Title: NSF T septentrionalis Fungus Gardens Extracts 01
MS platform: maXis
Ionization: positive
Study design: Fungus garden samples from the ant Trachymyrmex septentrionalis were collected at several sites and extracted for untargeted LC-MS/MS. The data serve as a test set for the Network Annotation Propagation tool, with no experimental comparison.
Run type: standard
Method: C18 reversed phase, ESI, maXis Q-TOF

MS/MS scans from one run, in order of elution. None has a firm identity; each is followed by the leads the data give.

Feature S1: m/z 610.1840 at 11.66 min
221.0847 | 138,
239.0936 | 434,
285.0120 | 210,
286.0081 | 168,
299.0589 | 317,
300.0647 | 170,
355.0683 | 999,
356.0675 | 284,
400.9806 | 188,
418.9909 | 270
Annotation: Likely siloxane background ion. This scan alone may not settle the call.

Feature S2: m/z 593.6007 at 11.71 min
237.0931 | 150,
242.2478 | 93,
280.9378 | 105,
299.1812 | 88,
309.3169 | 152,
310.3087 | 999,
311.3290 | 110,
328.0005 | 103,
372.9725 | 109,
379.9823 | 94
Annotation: Likely formula C38H76N2O2 ([M+H]+, ion C38H77N2O2+). This scan alone may not settle the call.
Candidates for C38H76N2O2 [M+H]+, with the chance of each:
- CCCCCCCCCCCCCCCCCC(=O)NCCNC(=O)CCCCCCCCCCCCCCCCC (0.35)
- CC(C)CCCCCCCCCCCCCCC(=O)NCCNC(=O)CCCCCCCCCCCCCCC(C)C (0.04)
- other (0.61)

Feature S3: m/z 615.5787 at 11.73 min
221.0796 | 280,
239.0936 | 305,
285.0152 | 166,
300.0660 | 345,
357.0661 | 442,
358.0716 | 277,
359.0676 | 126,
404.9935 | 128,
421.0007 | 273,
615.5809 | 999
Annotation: Ion formula probably C38H76N2NaO2+. This ion alone may not settle the call.

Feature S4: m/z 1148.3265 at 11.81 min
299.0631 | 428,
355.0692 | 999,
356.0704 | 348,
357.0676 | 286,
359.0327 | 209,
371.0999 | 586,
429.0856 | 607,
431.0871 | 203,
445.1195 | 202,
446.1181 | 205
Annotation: Likely siloxane background ion.

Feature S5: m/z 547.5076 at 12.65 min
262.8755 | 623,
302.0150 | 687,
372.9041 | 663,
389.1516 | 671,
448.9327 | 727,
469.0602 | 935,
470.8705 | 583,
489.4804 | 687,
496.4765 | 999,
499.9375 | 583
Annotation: Likely inorganic or metal-containing ion.

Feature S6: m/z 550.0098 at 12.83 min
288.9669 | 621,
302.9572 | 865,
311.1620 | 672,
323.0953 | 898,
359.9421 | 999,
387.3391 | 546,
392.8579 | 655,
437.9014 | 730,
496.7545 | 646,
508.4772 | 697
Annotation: Likely inorganic or metal-containing ion.

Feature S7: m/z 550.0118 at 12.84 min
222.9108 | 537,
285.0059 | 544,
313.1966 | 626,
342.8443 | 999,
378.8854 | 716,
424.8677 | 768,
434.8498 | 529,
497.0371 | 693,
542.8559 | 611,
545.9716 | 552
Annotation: Likely inorganic or metal-containing ion.

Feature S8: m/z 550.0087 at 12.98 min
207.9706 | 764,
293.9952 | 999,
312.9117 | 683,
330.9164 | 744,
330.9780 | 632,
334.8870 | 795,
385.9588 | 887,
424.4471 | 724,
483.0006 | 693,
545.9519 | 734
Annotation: Likely inorganic or metal-containing ion.

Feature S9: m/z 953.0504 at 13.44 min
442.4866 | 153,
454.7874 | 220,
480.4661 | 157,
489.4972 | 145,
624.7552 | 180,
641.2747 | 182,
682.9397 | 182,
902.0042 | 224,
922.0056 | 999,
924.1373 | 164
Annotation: Precursor loses CH5N to 922.0056. No confident formula. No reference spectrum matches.
